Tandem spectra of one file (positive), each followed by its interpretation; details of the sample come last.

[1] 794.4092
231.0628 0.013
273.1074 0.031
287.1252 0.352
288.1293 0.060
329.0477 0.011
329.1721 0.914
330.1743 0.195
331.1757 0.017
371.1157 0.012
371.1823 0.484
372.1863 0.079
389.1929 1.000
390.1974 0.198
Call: Tentatively CCCC(CC(=O)O)c1c(O)c2c(c3c1OC(C)(C)C=C3)OC(C)C(C)C2=O or a related isomer (C22H28O6, [2M+NH4]+). Another ion of the same compound would help confirm this. Confidence 0.50. Observed at 250 s.
Peak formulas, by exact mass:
- 287.1252 = C17H19O4+
- 329.1721 = C20H25O4+

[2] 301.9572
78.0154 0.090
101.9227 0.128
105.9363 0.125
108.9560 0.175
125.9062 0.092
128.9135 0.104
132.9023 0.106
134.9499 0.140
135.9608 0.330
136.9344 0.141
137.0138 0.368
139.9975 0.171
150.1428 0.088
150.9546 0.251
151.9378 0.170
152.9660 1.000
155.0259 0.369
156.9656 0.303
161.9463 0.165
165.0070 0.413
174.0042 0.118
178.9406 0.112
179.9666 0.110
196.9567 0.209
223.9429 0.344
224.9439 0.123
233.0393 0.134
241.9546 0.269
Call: Likely inorganic or metal-containing ion. A better scan would help confirm this. Confidence 0.72. Observed at 480 s.

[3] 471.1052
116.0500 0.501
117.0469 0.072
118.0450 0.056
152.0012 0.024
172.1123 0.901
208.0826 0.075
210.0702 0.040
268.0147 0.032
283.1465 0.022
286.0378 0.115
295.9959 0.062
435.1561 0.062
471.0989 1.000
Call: Likely aluminium adduct ion: AlC17H25O12Na+. Confidence 0.61. Observed at 415 s.

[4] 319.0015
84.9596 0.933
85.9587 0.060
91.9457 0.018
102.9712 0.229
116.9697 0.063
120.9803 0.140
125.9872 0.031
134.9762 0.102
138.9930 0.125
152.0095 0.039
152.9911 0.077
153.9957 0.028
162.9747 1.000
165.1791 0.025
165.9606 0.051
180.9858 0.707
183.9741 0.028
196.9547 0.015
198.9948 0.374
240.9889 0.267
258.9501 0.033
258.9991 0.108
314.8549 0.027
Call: Likely inorganic or metal-containing ion. Confidence 0.80. Observed at 483 s.

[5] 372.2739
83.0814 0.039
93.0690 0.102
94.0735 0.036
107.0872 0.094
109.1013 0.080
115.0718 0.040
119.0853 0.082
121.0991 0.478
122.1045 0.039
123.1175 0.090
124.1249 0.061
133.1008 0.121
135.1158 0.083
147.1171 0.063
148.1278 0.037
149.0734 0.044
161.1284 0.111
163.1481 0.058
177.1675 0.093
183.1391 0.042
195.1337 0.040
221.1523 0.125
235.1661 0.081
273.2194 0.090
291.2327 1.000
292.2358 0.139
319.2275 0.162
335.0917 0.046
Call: Ion C20H38NO5+, likely [M+NH4]+ of C20H34O5; structure open. Class: Prenol lipids. Confidence 0.82. Observed at 210 s.
Peak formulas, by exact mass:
- 93.0690 = C7H9+
- 107.0872 = C8H11+
- 109.1013 = C8H13+
- 119.0853 = C9H11+
- 123.1175 = C9H15+
- 133.1008 = C10H13+
- 135.1158 = C10H15+
- 147.1171 = C11H15+
- 163.1481 = C12H19+
- 183.1391 = C11H19O2+
- 273.2194 = C19H29O+ (loss of CH9NO4)
- 291.2327 = C19H31O2+ (loss of CH7NO3)
- 319.2275 = C20H31O3+ (loss of 2 H2O + NH3)

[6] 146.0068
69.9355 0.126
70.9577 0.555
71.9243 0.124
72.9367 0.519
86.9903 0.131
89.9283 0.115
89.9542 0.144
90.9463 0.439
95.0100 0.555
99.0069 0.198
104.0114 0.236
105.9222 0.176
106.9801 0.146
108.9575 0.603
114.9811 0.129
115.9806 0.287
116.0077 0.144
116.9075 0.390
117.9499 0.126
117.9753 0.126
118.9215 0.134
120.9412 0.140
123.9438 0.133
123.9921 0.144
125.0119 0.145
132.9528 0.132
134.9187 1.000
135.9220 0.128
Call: Likely inorganic or metal-containing ion. A better scan would help confirm this. Confidence 0.69. Observed at 471 s.

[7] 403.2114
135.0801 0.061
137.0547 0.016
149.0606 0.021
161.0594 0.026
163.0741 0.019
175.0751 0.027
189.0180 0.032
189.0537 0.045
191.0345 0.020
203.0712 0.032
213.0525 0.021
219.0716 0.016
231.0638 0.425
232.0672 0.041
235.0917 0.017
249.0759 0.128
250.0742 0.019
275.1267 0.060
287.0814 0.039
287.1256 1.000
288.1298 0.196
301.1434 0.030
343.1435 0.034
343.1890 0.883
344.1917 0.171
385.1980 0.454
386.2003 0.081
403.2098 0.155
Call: Tentatively CCCCC(CC(=O)O)c1c2c(c(O)c3c1OC(C)C(C)C3=O)C=CC(C)(C)O2 or a related isomer (C23H30O6, [M+H]+). Class: Benzopyrans. Confidence 0.51. Observed at 255 s.
Structure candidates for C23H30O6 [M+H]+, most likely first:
- CCCCC(CC(=O)O)c1c2c(c(O)c3c1OC(C)C(C)C3=O)C=CC(C)(C)O2: 0.38
- CCCCC(CC(=O)O)c1c(O)c2c(c3c1OC(C)(C)C=C3)OC(C)C(C)C2=O: 0.12
- other: 0.50
Peak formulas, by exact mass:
- 135.0801 = C9H11O+
- 189.0537 = C11H9O3+
- 231.0638 = C13H11O4+
- 249.0759 = C13H13O5+
- 275.1267 = C16H19O4+
- 287.1256 = C17H19O4+
- 343.1890 = C21H27O4+ (loss of C2H4O2)
- 385.1980 = C23H29O5+ (loss of H2O)
- 403.2098 = precursor

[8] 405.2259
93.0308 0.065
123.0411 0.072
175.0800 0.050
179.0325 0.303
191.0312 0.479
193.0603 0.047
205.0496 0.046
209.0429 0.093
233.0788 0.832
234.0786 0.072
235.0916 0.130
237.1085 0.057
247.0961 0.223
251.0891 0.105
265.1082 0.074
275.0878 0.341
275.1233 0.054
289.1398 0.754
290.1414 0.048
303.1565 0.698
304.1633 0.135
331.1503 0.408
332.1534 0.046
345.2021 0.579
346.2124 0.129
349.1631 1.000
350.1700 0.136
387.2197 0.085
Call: Tentatively CCCC(CC(=O)O)c1c(OC)c(CC=C(C)C)c(O)c2c1OC(C)C(C)C2=O (C23H32O6, [M+H]+). Class: Benzopyrans. Confidence 0.53. Observed at 252 s.
Structure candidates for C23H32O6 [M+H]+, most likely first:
- CCCC(CC(=O)O)c1c(OC)c(CC=C(C)C)c(O)c2c1OC(C)C(C)C2=O: 0.53
- CCCC(CC(=O)O)c1c(O)c2c(c(CC=C(C)C)c1OC)OC(C)C(C)C2=O: 0.08
- CCCC(CC(=O)OC)c1c(O)c(CC=C(C)C)c(O)c2c1OC(C)C(C)C2=O: 0.03
- other: 0.36
Peak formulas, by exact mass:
- 179.0325 = C9H7O4+
- 205.0496 = C11H9O4+
- 209.0429 = C10H9O5+
- 233.0788 = C13H13O4+
- 247.0961 = C14H15O4+
- 251.0891 = C13H15O5+
- 265.1082 = C14H17O5+
- 303.1565 = C18H23O4+
- 331.1503 = C19H23O5+ (loss of C4H10O)
- 345.2021 = C21H29O4+ (loss of C2H4O2)
- 349.1631 = C19H25O6+ (loss of C4H8)
- 387.2197 = C23H31O5+ (loss of H2O)

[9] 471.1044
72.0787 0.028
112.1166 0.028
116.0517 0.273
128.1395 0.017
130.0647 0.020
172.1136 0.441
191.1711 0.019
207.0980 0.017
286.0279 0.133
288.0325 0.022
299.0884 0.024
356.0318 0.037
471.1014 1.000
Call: Likely aluminium adduct ion: AlC17H25O12Na+. Confidence 0.61. Observed at 347 s.

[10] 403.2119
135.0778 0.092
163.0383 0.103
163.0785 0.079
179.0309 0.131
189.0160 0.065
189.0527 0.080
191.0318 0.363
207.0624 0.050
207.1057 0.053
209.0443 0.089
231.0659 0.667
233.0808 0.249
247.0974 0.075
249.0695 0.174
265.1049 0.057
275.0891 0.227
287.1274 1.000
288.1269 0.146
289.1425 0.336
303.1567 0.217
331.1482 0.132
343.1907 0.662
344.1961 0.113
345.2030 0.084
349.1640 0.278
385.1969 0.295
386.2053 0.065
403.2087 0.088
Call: Ion C23H31O6+, likely [M+H]+ of C23H30O6; structure open. Class: Benzopyrans. Confidence 0.84. Observed at 256 s.
Structure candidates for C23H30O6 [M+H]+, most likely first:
- CCCCC(CC(=O)O)c1c2c(c(O)c3c1OC(C)C(C)C3=O)C=CC(C)(C)O2: 0.07
- CCCCC(CC(=O)O)c1c(O)c2c(c3c1OC(C)(C)C=C3)OC(C)C(C)C2=O: 0.05
- other: 0.88
Peak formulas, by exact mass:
- 163.0383 = C9H7O3+
- 189.0527 = C11H9O3+
- 191.0318 = C10H7O4+
- 209.0443 = C10H9O5+
- 231.0659 = C13H11O4+
- 233.0808 = C13H13O4+
- 247.0974 = C14H15O4+
- 265.1049 = C14H17O5+
- 275.0891 = C15H15O5+
- 287.1274 = C17H19O4+
- 289.1425 = C17H21O4+
- 303.1567 = C18H23O4+
- 343.1907 = C21H27O4+ (loss of C2H4O2)
- 345.2030 = C21H29O4+ (loss of C2H2O2)
- 349.1640 = C19H25O6+ (loss of C4H6)
- 385.1969 = C23H29O5+ (loss of H2O)
- 403.2087 = precursor

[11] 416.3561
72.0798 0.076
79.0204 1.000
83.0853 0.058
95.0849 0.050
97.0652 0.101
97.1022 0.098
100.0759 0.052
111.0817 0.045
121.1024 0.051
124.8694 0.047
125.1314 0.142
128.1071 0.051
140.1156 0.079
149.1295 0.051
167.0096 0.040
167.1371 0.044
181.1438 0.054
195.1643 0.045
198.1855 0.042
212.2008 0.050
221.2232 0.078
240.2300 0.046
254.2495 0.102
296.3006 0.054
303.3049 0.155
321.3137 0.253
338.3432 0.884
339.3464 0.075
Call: Best ion formula, uncertain: C27H46NO2+. A better scan would help confirm this. Observed at 315 s.

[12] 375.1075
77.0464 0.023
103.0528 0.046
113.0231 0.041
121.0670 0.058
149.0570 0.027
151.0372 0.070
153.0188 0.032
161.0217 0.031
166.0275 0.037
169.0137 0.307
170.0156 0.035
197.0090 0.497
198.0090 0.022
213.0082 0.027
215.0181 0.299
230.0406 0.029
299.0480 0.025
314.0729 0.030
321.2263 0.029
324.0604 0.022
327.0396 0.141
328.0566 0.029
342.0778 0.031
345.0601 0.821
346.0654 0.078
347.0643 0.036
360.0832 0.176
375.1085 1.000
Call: Tentatively skullcapflavone II, COc1cccc(O)c1-c1cc(=O)c2c(O)c(OC)c(OC)c(OC)c2o1 or a related isomer (C19H18O8, [M+H]+). Class: Flavonoids. Confidence 0.51. Observed at 207 s.
Peak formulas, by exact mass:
- 103.0528 = C8H7+
- 113.0231 = C5H5O3+
- 151.0372 = C8H7O3+
- 169.0137 = C7H5O5+
- 197.0090 = C8H5O6+
- 215.0181 = C8H7O7+
- 345.0601 = C17H13O8+ (loss of C2H6)
- 375.1085 = precursor

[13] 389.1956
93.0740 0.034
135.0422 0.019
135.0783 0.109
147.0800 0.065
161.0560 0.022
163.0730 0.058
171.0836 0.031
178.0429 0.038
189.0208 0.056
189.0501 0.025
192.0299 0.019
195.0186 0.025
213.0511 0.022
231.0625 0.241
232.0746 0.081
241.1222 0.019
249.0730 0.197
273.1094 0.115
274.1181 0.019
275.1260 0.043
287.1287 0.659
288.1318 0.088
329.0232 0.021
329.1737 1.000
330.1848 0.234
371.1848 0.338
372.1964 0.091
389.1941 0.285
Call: Tentatively CCCC(CC(=O)O)c1c(O)c2c(c3c1OC(C)(C)C=C3)OC(C)C(C)C2=O or a related isomer (C22H28O6, [M+H]+). Class: Benzopyrans. Confidence 0.65. Observed at 258 s.
Structure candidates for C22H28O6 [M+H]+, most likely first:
- CCCC(CC(=O)O)c1c2c(c(O)c3c1OC(C)C(C)C3=O)C=CC(C)(C)O2: 0.27
- CCCC(CC(=O)O)c1c(O)c2c(c3c1OC(C)(C)C=C3)OC(C)C(C)C2=O: 0.17
- CCCC(CC(=O)O)C1=CC(C)(C)Oc2cc(O)c3c(c21)OC(C)C(C)C3=O: 0.03
- other: 0.53
Peak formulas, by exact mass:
- 147.0800 = C10H11O+
- 231.0625 = C13H11O4+
- 249.0730 = C13H13O5+
- 273.1094 = C16H17O4+
- 275.1260 = C16H19O4+
- 287.1287 = C17H19O4+
- 329.1737 = C20H25O4+ (loss of C2H4O2)
- 371.1848 = C22H27O5+ (loss of H2O)
- 389.1941 = precursor

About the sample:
Instrument: Maxis II HD Bruker q-TOF
Run type: standard
Material: 5-(1,2,4a,5-tetramethyl-7-oxo-3,4,8,8a-tetrahydro-2H-naphthalen-1-yl)-3-methylpentanoic acid
Title: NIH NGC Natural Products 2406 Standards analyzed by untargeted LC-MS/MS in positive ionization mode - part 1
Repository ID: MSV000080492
